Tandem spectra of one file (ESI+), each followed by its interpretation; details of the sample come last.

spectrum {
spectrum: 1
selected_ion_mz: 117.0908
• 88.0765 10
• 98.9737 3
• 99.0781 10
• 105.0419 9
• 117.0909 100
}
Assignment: Ion C6H13O2+, likely [M+H]+ of C6H12O2; structure open. Elutes at 0.9 min.

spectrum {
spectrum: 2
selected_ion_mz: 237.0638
• 145.0648 9
• 151.0231 16
• 171.0555 6 C10H7N2O+ loss of C4H2O
• 189.0452 9
• 191.0567 28
• 209.0638 27
• 211.0608 6
• 217.9590 6
• 219.0544 100
• 220.0317 4
• 220.0554 9
• 225.0626 7
• 227.1530 4
• 237.0649 93 precursor
}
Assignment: Ion C14H9N2O2+, likely [M+H]+ of C14H8N2O2; structure open. A better scan would help confirm this. Confidence 0.81. Elutes at 1.0 min.
Chance of each structure for C14H8N2O2 [M+H]+: 22% O=c1[nH]c2cc3c4c(cccc4c2[nH]c1=O)C=C3 | 9% O=c1ccc2nc(O)cc3c4ccccc4n1c23 | 7% O=c1cccc(C#CC#Cc2cccc(=O)[nH]2)[nH]1 | 62% none of these

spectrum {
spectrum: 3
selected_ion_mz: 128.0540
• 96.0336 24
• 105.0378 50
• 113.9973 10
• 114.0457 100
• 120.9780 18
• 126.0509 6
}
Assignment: Tentative composition C6H10NS+. A better scan would help confirm this. Some main peaks are unassigned, so the spectrum may be mixed. Elutes at 1.0 min.

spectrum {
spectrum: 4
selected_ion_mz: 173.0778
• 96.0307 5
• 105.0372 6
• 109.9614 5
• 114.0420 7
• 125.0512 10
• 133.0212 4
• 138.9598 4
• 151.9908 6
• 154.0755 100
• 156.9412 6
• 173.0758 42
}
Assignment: Tentative composition C6H14NaO4+. This ion alone may not settle the call. Some main peaks are unassigned, so the spectrum may be mixed. Elutes at 1.1 min.

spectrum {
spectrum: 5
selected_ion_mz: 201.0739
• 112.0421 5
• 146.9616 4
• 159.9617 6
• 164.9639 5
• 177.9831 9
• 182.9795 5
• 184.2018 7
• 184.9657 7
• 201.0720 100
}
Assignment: Likely inorganic or metal-containing ion. A better scan would help confirm this. Confidence 0.77. Elutes at 1.1 min.

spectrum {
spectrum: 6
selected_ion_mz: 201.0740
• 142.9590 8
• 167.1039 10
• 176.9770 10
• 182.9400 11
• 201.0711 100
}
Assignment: Likely inorganic or metal-containing ion. A better scan would help confirm this. Confidence 0.78. Elutes at 1.2 min.

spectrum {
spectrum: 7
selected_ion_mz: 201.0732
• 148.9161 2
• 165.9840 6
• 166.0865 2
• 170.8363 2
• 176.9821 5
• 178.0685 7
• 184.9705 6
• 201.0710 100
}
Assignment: Likely inorganic or metal-containing ion. A better scan would help confirm this. Confidence 0.78. Elutes at 1.2 min.

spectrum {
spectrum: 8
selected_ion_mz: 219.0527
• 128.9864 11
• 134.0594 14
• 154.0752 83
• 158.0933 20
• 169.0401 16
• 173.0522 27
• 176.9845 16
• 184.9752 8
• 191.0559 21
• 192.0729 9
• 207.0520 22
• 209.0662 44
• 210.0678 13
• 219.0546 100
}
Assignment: Tentative composition C14H7N2O+. Possibly formed in the source. Some main peaks are unassigned, so the spectrum may be mixed. Elutes at 1.4 min.

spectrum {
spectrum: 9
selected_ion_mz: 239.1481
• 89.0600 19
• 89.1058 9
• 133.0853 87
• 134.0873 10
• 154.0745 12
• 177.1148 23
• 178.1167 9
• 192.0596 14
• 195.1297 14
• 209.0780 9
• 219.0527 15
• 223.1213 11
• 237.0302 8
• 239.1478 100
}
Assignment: The ion is C10H23O6+. A better scan would help confirm this. Elutes at 1.4 min.

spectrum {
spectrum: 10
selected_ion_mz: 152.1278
• 96.0313 6
• 114.0442 5
• 115.9963 6
• 117.0910 39 C6H13O2+ loss of H2O + NH3
• 118.0966 11
• 135.1019 100 C6H15O3+ loss of NH3
• 136.1035 6
• 152.1265 17 precursor
}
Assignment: Ion C6H18NO3+, likely [M+NH4]+ of C6H14O3; structure open. Likely class: Organooxygen compounds. Confidence 0.81. Elutes at 1.4 min.
Chance of each structure for C6H14O3 [M+NH4]+: 17% 1,1'-oxydi-2-propanol, CC(O)COCC(C)O | 12% poly(propylene glycol) macromolecule, CC(O)COC(C)CO | 7% 3-(3-hydroxypropoxy)propan-1-ol, OCCCOCCCO | 64% none of these

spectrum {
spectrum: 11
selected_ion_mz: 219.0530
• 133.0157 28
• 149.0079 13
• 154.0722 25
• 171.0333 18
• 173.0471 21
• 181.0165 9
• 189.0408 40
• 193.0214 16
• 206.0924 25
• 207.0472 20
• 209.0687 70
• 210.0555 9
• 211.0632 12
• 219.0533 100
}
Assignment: Reads as calcium adduct ion (CaC7H15O5+). A better scan would help confirm this. Confidence 0.91. Elutes at 1.4 min.

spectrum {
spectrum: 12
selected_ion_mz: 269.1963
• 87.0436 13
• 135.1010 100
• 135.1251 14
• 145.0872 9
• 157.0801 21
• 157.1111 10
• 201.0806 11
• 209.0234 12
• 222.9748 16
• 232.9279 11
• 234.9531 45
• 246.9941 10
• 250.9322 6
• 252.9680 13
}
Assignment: The ion is C12H29O6+. A better scan would help confirm this. Some main peaks are unassigned, so the spectrum may be mixed. Elutes at 1.5 min.

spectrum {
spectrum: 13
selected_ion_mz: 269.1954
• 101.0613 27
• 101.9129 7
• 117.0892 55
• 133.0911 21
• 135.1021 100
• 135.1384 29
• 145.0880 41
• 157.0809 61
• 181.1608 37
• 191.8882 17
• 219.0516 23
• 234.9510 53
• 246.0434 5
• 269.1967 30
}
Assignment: The ion is C12H29O6+. A better scan would help confirm this. Elutes at 1.5 min.

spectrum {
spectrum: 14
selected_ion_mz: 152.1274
• 77.0592 14 C3H9O2+ loss of C3H9NO
• 87.0278 18
• 117.0905 50 C6H13O2+ loss of H2O + NH3
• 118.0934 17
• 118.1136 6
• 125.0011 7
• 135.1020 100 C6H15O3+ loss of NH3
• 135.1381 11
• 136.1079 9
• 136.1230 13
• 152.1254 10
}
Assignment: Ion C6H18NO3+, likely [M+NH4]+ of C6H14O3; structure open. Confidence 0.78. Elutes at 1.5 min.
Chance of each structure for C6H14O3 [M+NH4]+: 17% 1,1'-oxydi-2-propanol, CC(O)COCC(C)O | 12% poly(propylene glycol) macromolecule, CC(O)COC(C)CO | 7% 3-(3-hydroxypropoxy)propan-1-ol, OCCCOCCCO | 64% none of these

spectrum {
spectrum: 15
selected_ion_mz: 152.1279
• 88.9909 6
• 89.0556 6
• 117.0899 45 C6H13O2+ loss of H2O + NH3
• 118.0913 8
• 135.1003 100 C6H15O3+ loss of NH3
• 137.0411 5
• 149.0181 4
• 152.1271 6 precursor
}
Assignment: Ion C6H18NO3+, likely [M+NH4]+ of C6H14O3; structure open. Confidence 0.80. Elutes at 1.7 min.
Chance of each structure for C6H14O3 [M+NH4]+: 17% 1,1'-oxydi-2-propanol, CC(O)COCC(C)O | 12% poly(propylene glycol) macromolecule, CC(O)COC(C)CO | 7% 3-(3-hydroxypropoxy)propan-1-ol, OCCCOCCCO | 64% none of these

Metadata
Organism: Homo sapiens
Instrument: maXis
Extract: ethanol-water 1:1
Method: C18 reverse phase, ESI positive, maXis
Material: facial skin swab
Clinical group: healthy
Study: Shiseido skin samples
